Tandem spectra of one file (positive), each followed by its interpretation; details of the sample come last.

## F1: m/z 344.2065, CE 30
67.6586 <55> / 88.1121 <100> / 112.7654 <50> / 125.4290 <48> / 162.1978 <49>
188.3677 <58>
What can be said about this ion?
Ion formula probably C17H30NO6+. This ion alone may not settle the call. Some main peaks are unassigned, so the spectrum may be mixed. The spectrum may be mixed. Observed at 8.3 min.

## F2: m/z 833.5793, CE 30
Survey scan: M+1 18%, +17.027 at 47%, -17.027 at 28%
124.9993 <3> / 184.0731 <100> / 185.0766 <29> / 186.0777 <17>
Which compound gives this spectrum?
Ion formula probably C47H82N2O8P+. This ion alone may not settle the call. Confidence 0.73. Observed at 8.4 min.

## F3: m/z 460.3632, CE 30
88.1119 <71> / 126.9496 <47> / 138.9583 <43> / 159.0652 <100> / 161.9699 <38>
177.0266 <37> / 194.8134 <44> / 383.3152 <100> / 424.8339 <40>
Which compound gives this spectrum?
Ion formula probably C25H50NO6+. Confidence 0.71. The spectrum may be mixed. Observed at 8.3 min.

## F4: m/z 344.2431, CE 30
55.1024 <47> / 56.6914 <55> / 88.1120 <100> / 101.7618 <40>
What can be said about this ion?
Ion formula probably C18H34NO5+. A better scan would help confirm this. Some main peaks are unassigned, so the spectrum may be mixed. The spectrum may be mixed. Observed at 8.4 min.

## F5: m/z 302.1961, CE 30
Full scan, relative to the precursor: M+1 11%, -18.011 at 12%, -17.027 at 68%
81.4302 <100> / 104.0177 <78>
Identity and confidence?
Ion formula probably C15H28NO5+. A better scan would help confirm this. Some main peaks are unassigned, so the spectrum may be mixed. Observed at 8.4 min.

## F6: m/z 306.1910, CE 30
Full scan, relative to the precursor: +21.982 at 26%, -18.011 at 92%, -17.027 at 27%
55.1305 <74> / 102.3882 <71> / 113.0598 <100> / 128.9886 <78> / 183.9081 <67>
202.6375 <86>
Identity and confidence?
Ion formula probably C14H28NO6+. A better scan would help confirm this. Some main peaks are unassigned, so the spectrum may be mixed. Observed at 8.4 min.

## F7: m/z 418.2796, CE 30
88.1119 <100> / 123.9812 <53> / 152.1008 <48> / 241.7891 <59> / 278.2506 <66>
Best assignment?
Ion formula probably C21H40NO7+. A better scan would help confirm this. The spectrum may be mixed. Observed at 8.3 min.

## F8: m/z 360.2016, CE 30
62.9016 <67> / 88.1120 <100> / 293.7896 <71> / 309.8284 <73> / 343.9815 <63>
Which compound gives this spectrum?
Ion formula probably C17H30NO7+. A better scan would help confirm this. Some main peaks are unassigned, so the spectrum may be mixed. The spectrum may be mixed. Observed at 8.4 min.

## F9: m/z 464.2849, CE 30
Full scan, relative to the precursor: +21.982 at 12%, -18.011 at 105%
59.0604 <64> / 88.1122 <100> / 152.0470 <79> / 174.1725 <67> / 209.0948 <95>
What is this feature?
Ion formula probably C22H42NO9+. This ion alone may not settle the call. Confidence 0.55. Observed at 8.3 min.

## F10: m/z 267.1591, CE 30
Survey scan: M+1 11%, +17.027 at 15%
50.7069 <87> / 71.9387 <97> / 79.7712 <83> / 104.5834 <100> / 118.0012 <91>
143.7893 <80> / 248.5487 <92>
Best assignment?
Ion formula probably C15H23O4+. A better scan would help confirm this. Some main peaks are unassigned, so the spectrum may be mixed. Observed at 8.3 min.

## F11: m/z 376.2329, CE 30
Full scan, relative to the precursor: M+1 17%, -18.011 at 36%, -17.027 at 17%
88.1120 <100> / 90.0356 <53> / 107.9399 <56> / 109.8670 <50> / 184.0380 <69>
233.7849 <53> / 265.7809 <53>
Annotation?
Ion formula probably C18H34NO7+. A better scan would help confirm this. Some main peaks are unassigned, so the spectrum may be mixed. Observed at 8.3 min.

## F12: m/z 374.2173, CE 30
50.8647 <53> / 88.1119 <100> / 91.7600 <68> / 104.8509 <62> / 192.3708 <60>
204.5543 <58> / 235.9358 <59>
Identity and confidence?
Ion formula probably C18H32NO7+. A better scan would help confirm this. Some main peaks are unassigned, so the spectrum may be mixed. The spectrum may be mixed. Observed at 8.3 min.

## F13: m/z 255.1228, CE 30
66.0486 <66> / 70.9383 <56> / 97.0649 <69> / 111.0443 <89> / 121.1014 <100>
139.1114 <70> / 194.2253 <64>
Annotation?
Ion formula probably C13H19O5+. This ion alone may not settle the call. Confidence 0.88. The spectrum may be mixed. Observed at 8.3 min.

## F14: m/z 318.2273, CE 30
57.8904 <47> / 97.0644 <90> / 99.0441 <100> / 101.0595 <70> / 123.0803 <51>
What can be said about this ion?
Ion formula probably C16H32NO5+. A better scan would help confirm this. Confidence 0.82. The spectrum may be mixed. Observed at 8.3 min.

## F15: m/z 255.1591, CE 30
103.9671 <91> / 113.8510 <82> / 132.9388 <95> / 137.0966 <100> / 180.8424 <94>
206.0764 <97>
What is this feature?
Ion formula probably C14H23O4+. A better scan would help confirm this. Some main peaks are unassigned, so the spectrum may be mixed. The spectrum may be mixed. Observed at 8.4 min.

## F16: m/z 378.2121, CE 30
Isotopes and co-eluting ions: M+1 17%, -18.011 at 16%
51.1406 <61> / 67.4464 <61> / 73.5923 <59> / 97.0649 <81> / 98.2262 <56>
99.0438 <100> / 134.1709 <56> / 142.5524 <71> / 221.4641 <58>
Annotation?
The ion is C17H32NO8+. A better scan would help confirm this. Some main peaks are unassigned, so the spectrum may be mixed. Observed at 8.3 min.

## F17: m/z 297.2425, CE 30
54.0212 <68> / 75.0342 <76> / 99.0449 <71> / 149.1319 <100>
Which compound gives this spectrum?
Ion formula probably C18H33O3+. A better scan would help confirm this. The spectrum may be mixed. Observed at 8.4 min.

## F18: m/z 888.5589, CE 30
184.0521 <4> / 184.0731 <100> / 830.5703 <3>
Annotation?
Ion formula probably C46H83NO13P+. A better scan would help confirm this. Confidence 0.79. The spectrum may be mixed. Observed at 8.3 min.

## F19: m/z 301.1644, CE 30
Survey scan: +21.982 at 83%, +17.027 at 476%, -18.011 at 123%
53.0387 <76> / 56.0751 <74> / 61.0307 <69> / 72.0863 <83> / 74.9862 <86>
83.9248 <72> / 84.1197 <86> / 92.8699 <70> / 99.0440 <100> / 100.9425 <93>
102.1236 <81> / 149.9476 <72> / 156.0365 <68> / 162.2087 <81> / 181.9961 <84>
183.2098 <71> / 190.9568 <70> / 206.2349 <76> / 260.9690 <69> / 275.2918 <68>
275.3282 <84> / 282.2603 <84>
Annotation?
Ion formula probably C15H25O6+. This ion alone may not settle the call. Some main peaks are unassigned, so the spectrum may be mixed. Observed at 8.4 min.

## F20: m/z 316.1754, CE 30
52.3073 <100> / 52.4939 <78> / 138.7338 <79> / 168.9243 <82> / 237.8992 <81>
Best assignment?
The ion is C15H26NO6+. A better scan would help confirm this. Some main peaks are unassigned, so the spectrum may be mixed. The spectrum may be mixed. Observed at 8.3 min.

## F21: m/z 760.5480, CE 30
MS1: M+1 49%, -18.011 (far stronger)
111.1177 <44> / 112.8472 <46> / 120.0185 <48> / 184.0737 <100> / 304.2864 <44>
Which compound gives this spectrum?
Likely the lipid PS 35:0 (C41H80NO10P, [M+H-H2O]+). Observed at 8.3 min.

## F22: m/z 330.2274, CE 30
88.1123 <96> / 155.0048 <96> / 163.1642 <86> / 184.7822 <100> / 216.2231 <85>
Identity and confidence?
Ion formula probably C17H32NO5+. A better scan would help confirm this. Some main peaks are unassigned, so the spectrum may be mixed. The spectrum may be mixed. Observed at 8.4 min.

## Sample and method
Species: Caenorhabditis elegans
Acquired on: Thermo Orbitrap ID-X Tribrid
Medium: NGM plates with OP50, 51 mM NaCl
Genotype: wild type
Time: day 1 adult
Material: whole worms (day 1 adults)
Method: positive mode lipidomics, C18
Run details: sample source: C.Elegans tissue
Study: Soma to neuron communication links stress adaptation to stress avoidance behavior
